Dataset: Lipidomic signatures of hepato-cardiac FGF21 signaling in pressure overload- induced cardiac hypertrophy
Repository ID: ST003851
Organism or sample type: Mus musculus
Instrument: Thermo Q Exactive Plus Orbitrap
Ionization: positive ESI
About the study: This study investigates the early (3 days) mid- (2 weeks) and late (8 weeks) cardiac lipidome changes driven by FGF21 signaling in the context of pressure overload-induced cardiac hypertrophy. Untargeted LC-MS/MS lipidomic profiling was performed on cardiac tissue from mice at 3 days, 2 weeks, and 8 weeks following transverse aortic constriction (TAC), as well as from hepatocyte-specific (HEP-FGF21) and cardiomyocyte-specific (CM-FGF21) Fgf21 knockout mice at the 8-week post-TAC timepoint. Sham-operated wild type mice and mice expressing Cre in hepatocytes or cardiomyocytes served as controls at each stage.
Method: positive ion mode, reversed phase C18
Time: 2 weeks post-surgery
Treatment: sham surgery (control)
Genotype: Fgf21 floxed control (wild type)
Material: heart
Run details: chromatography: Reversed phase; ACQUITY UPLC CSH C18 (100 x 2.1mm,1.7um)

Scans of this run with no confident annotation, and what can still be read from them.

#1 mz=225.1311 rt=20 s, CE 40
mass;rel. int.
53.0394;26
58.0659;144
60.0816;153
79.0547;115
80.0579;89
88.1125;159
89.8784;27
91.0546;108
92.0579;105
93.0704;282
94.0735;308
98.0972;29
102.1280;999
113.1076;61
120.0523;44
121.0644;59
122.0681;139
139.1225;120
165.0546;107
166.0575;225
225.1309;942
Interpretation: The ion is C12H18NO3+. What was isolated is the M+1 isotope of that ion. The spectrum may be mixed.

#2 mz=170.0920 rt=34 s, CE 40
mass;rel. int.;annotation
56.0503;43;C3H6N+
67.0424;32;
68.0502;279;C4H6N+
68.9828;149;
82.0143;51;
82.0656;46;C5H8N+ (loss of C2H4N2O2)
86.9932;379;
95.0607;785;C5H7N2+ (loss of C2H5NO2)
97.0765;26;
100.0247;78;
105.0035;403;
109.0763;210;C6H9N2+ (loss of CH3NO2)
110.0089;70;
110.0715;42;C5H8N3+ (loss of C2H4O2)
124.1121;30;
125.1155;104;
126.0913;20;
127.1310;41;
128.0192;184;
138.0659;999;C6H8N3O+ (loss of CH4O)
141.0655;647;C6H9N2O2+ (loss of CH3N)
147.0498;72;
153.0656;520;C7H9N2O2+ (loss of NH3)
170.0921;739;precursor
Interpretation: Likely formula C7H11N3O2 ([M+H]+, ion C7H12N3O2+). (p = 0.82).
Structure candidates for C7H11N3O2 [M+H]+, most likely first: 3-methylhistidine, Cn1cncc1CC(N)C(=O)O: 0.26; none of these: 0.74

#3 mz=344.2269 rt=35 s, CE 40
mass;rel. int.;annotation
58.0661;145;
60.0816;35;
67.0548;23;
73.0657;26;
74.0970;49;
81.0704;128;C6H9+
84.0813;105;
86.0968;36;
87.0444;48;C4H7O2+
88.1125;999;
89.0602;557;C4H9O2+
99.0445;29;
100.0763;71;
101.0237;48;C4H5O3+
102.0916;411;
102.1280;82;
115.0561;68;
116.0699;23;
123.1172;105;C9H15+
127.0750;21;
133.0858;378;C6H13O3+
144.1384;45;
145.0493;66;C6H9O4+
177.1120;77;C8H17O4+
202.1077;28;
202.1627;36;
203.1082;56;
244.1538;78;C12H22NO4+
327.0385;68;
327.2002;334;
Interpretation: Tentative composition C14H34NO8+. (p = 0.88)

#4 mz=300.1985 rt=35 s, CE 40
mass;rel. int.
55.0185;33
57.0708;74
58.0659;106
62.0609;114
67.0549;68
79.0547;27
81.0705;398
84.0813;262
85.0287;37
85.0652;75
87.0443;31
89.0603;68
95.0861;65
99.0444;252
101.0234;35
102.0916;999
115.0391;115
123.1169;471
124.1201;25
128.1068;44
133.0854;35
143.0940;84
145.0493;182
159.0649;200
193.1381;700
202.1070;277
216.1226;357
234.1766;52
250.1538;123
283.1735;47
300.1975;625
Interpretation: Tentative composition C16H28NO4+. What was isolated is the M+2 isotope of that ion. (p = 0.71)

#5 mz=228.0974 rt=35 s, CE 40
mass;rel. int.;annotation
67.0424;29;
68.0502;322;C4H6N+
81.0453;23;
82.0656;64;C5H8N+
95.0607;86;C5H7N2+
96.0684;34;
109.0762;845;C6H9N2+
152.0815;89;C7H10N3O+ (loss of C2H4O3)
153.0655;282;C7H9N2O2+ (loss of C2H5NO2)
196.0713;999;C8H10N3O3+ (loss of CH4O)
228.0974;743;precursor
Interpretation: Tentatively COC(=O)NC(Cc1cncn1C)C(=O)O (C9H13N3O4, [M+H]+). (p = 0.61).
Structure candidates for C9H13N3O4 [M+H]+, most likely first: COC(=O)NC(Cc1cncn1C)C(=O)O: 0.61; none of these: 0.39

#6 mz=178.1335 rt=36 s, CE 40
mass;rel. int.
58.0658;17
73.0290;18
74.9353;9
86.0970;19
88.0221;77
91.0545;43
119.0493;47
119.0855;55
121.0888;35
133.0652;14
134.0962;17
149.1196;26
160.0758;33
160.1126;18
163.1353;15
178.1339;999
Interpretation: Tentative composition C10H16N3+. The call may need more than this one scan.

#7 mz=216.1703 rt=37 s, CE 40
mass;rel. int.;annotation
55.0186;72;C3H3O+
55.0551;26;
56.0501;21;
58.0658;22;
69.0705;24;
70.0658;74;C4H8N+
72.0815;210;C4H10N+
84.0813;999;C5H10N+
86.0970;119;C5H12N+
87.0446;81;C4H7O2+
88.0395;50;C3H6NO2+
99.0444;559;C5H7O2+
100.0758;49;C5H10NO+
100.1124;27;
102.0917;206;C5H12NO+
107.0854;24;
110.0965;98;C7H12N+
115.0391;262;
116.0709;132;C5H10NO2+
147.1121;35;
159.0650;456;
181.1585;20;
185.1279;92;C9H17N2O2+ (loss of CH5N)
216.1703;155;precursor
Interpretation: Likely formula C10H21N3O2 ([M+H]+, ion C10H22N3O2+). This scan alone may not settle the call. (p = 0.80)

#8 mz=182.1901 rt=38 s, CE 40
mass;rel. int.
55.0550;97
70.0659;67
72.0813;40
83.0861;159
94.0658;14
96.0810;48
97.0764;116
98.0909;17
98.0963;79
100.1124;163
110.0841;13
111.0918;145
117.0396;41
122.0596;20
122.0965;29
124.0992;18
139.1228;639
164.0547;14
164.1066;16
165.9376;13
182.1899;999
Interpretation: [M+H]+ of C12H23N, probably Dicyclohexylamine, C1CCC(NC2CCCCC2)CC1.

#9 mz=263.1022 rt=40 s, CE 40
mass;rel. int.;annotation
58.0659;49;C3H8N+
70.0221;28;
81.0704;53;C6H9+
82.9189;28;
87.0444;45;C4H7O2+
95.0856;34;C7H11+
105.0701;27;C8H9+
118.0649;32;C8H8N+
119.0852;26;C9H11+
119.9824;27;
123.1162;30;
156.0435;29;
157.1212;34;
159.0913;401;C10H11N2+
171.0543;47;
187.0864;114;C11H11N2O+ (loss of C2H4O3)
231.0757;590;C12H11N2O3+ (loss of CH4O)
263.1021;999;precursor
Interpretation: Tentative composition C13H15N2O4+. The call may need more than this one scan. (p = 0.55)

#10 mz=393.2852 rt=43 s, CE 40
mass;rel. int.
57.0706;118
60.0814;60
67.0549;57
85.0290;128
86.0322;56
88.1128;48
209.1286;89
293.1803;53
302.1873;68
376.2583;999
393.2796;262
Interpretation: Tentative composition C21H37N4O3+.

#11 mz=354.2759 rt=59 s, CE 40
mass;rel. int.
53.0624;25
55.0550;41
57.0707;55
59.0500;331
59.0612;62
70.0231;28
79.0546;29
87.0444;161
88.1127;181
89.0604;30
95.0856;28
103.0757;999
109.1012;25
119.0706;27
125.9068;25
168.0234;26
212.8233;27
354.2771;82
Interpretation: Candidate ion formulas, none certain: C19H36N3O3+ (score 0.18, explains 83%). Low-mass fragments fit 88.1127 C5H14N+, 87.0444 C4H7O2+, 59.0612 C2H7N2+, 59.0500 C3H7O+, 57.0707 C4H9+. The spectrum may be mixed.

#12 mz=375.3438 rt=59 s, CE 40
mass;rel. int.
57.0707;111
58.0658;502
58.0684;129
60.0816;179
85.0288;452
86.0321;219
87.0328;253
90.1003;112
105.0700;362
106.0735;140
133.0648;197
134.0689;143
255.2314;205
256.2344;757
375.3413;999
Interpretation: Tentative composition C25H44NO+. What was isolated is the M+1 isotope of that ion.

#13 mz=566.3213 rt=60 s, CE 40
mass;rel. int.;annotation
57.0345;54;C3H5O+
60.0816;48;C3H10N+
67.0549;162;C5H7+
69.0707;93;C5H9+
71.0735;123;
79.0548;116;C6H7+
81.0704;154;C6H9+
86.0970;410;C5H12N+
88.1125;76;C5H14N+
91.0547;99;C7H7+
93.0705;112;C7H9+
93.9464;45;
95.0860;109;C7H11+
97.0649;53;C6H9O+
104.1075;382;C5H14NO+
105.0701;88;C8H9+
107.0861;75;C8H11+
119.0856;84;C9H11+
146.9815;607;C2H5NaO4P+
236.2253;58;
383.2532;208;
472.3262;58;
507.2464;999;
566.3201;513;precursor
Interpretation: The ion is C28H50NNaO7P+. Likely class: Glycerophospholipids. (p = 0.98)

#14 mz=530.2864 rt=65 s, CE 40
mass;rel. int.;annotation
55.0185;121;C3H3O+
55.0548;111;C4H7+
57.0343;552;C3H5O+
57.0708;176;C4H9+
67.0548;442;C5H7+
71.0860;119;C5H11+
73.0290;118;C3H5O2+
79.0548;271;C6H7+
81.0703;273;C6H9+
88.1126;277;C5H14N+
89.0599;270;C4H9O2+
91.0546;644;C7H7+
93.0703;264;C7H9+
95.0856;123;C7H11+
102.1275;138;C6H16N+
103.0392;999;C4H7O3+
105.0699;155;C8H9+
107.0858;145;C8H11+
119.0852;168;C9H11+
131.0852;124;C10H11+
133.0855;143;C6H13O3+
133.1012;222;C10H13+
157.0487;123;
157.1000;135;
203.1800;178;C15H23+
258.8225;140;
306.1662;132;
359.2076;123;
389.2672;851;
Interpretation: Tentative composition C26H45NO8P+.

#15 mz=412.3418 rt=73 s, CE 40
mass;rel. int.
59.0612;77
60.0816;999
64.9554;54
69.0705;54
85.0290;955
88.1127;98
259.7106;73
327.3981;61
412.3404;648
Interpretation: Candidate ion formulas, none certain: C24H46NO4+ (score 0.89, explains 71%). Assuming C24H46NO4+: main product ions: 88.1127 C5H14N+, 85.0290 C4H5O2+, 69.0705 C5H9+, 60.0816 C3H10N+.

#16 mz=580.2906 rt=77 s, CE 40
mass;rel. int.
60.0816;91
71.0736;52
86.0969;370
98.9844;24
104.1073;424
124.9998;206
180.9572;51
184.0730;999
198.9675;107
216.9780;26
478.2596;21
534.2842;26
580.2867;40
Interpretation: Candidate ion formulas, none certain: C28H47NNaO8S+ (score 0.32, explains 92%). Low-mass fragments fit 104.1073 C5H14NO+, 86.0969 C5H12N+, 60.0816 C3H10N+. The spectrum may be mixed.
